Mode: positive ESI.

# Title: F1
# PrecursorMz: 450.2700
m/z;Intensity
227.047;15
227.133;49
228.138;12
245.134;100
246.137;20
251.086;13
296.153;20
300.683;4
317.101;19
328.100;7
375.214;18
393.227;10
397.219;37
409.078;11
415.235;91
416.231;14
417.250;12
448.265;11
Losses from the precursor: H2O + NH3 to 415.235. Best ion formula, uncertain: C21H40NO9+. RT = 268 s

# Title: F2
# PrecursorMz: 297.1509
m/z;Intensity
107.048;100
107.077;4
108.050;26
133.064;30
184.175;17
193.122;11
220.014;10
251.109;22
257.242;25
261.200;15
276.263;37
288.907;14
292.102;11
Losses from the precursor: C2H6O to 251.109. Best ion formula, uncertain: C16H25O3S+. This scan alone may not settle the call. RT = 272 s

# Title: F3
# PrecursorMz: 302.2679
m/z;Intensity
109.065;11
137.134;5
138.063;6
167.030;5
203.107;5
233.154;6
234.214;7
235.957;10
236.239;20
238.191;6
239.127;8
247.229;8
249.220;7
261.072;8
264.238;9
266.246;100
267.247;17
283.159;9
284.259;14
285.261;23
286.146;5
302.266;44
Losses from the precursor: 2 H2O to 266.246. Best ion formula, uncertain: C17H36NO3+. RT = 279 s.
Ranked candidates for C17H35NO3 [M+H]+: 2-dodecyl-5-(hydroxymethyl)pyrrolidine-3,4-diol, CCCCCCCCCCCCC1NC(CO)C(O)C1O (0.14); 2-(1-hydroxytridecyl)pyrrolidine-3,4-diol, CCCCCCCCCCCCC(O)C1NCC(O)C1O (0.11); 4-(decylamino)-6-methylcyclohexane-1,2,3-triol, CCCCCCCCCCNC1CC(C)C(O)C(O)C1O (0.04); something else (0.71)

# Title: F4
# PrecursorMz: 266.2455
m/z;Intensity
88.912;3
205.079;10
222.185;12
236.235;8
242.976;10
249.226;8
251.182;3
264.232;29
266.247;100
Losses from the precursor: CH2O to 236.235. Composition C17H32NO+; not identified further. This scan alone may not settle the call. RT = 280 s

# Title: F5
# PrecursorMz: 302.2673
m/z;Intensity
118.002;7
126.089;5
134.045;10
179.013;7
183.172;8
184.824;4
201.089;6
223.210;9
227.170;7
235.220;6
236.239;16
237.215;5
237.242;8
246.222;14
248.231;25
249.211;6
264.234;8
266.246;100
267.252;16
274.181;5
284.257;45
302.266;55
Losses from the precursor: H2O to 284.257, 2 H2O to 266.246. Tentative formulas, best first: C17H36NO3+, score 0.78. Top candidate: [M+H]+ of C17H35NO3. Assuming C17H36NO3+: fragments: 284.257 C17H34NO2+, 266.246 C17H32NO+. RT = 281 s

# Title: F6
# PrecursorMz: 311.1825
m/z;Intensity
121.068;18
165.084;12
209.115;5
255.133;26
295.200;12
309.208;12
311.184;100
Best ion formula, uncertain: C17H27O5+. This scan alone may not settle the call. RT = 285 s

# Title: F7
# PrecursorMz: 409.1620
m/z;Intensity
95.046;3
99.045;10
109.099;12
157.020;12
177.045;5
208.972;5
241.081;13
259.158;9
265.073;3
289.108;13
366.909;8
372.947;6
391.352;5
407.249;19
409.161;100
Best ion formula, uncertain: C22H26NaO6+. This ion alone may not settle the call. RT = 287 s

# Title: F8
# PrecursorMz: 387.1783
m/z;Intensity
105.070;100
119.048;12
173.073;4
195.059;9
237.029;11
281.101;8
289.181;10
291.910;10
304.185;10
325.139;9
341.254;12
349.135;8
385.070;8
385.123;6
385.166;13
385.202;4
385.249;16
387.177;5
Likely formula C22H26O6 ([M+H]+, ion C22H27O6+). This scan alone may not settle the call. RT = 288 s.
Ranked candidates for C22H26O6 [M+H]+: Cc1ccc(C2OC3COC(c4ccc(C)cc4)OC3C(C(O)CO)O2)cc1 (0.42); Cc1ccccc1C1OC2COC(c3ccccc3C)OC2C(C(O)CO)O1 (0.06); Cc1ccc(C2OCC(C3OC(c4ccc(C)cc4)OC3C(O)CO)O2)cc1 (0.03); Cc1ccc(C2OCC(C(O)C(O)C3COC(c4ccc(C)cc4)O3)O2)cc1 (0.03); something else (0.46)

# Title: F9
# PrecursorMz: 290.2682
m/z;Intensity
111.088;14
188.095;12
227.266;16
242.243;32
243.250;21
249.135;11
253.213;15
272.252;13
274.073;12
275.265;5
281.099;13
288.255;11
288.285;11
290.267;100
Best ion formula, uncertain: C16H36NO3+. This scan alone may not settle the call. Much of the strong signal is not assigned to this ion. RT = 288 s

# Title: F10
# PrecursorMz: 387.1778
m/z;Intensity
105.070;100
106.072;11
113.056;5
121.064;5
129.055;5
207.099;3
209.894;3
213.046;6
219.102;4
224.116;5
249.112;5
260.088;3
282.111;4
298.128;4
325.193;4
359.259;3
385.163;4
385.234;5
Likely formula C22H26O6 ([M+H]+, ion C22H27O6+). RT = 289 s.
Ranked candidates for C22H26O6 [M+H]+: Cc1ccc(C2OC3COC(c4ccc(C)cc4)OC3C(C(O)CO)O2)cc1 (0.49); Cc1ccc(C2OCC(C3OC(c4ccc(C)cc4)OC3C(O)CO)O2)cc1 (0.05); Cc1ccc(C2OCC(C(O)C(O)C3COC(c4ccc(C)cc4)O3)O2)cc1 (0.03); something else (0.43)

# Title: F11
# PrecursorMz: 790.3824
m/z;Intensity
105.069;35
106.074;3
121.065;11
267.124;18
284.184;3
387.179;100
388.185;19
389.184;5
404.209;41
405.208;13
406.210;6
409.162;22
Best ion formula, uncertain: C44H56NO12+. This ion alone may not settle the call. RT = 290 s

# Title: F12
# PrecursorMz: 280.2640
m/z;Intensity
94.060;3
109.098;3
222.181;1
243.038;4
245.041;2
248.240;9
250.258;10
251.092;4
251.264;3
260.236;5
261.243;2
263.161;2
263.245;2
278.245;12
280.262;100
Best ion formula, uncertain: C18H34NO+. RT = 295 s

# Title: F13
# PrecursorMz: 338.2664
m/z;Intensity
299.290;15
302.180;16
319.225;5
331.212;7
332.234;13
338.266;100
Best ion formula, uncertain: C20H36NO3+. This scan alone may not settle the call. RT = 295 s

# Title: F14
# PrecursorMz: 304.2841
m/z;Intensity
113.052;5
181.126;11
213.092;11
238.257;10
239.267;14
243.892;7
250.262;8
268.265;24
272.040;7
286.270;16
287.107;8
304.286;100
Best ion formula, uncertain: C17H38NO3+. RT = 304 s

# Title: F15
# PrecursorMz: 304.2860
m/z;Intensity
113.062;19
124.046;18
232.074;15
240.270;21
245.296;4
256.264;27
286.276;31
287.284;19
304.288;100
Losses from the precursor: H2O to 286.276, CH2O2 + H2O to 240.270. Tentative formulas, best first: C17H38NO3+, score 0.61. Top candidate: [M+H]+ of C17H37NO3. Assuming C17H38NO3+: main product ions: 286.276 C17H36NO2+, 256.264 C16H34NO+. RT = 305 s

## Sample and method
Organism: Homo sapiens
Acquired on: maXis
Preparation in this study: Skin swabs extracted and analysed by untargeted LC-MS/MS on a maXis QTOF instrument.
Material: skin swab
Clinical group: psoriasis
Dataset: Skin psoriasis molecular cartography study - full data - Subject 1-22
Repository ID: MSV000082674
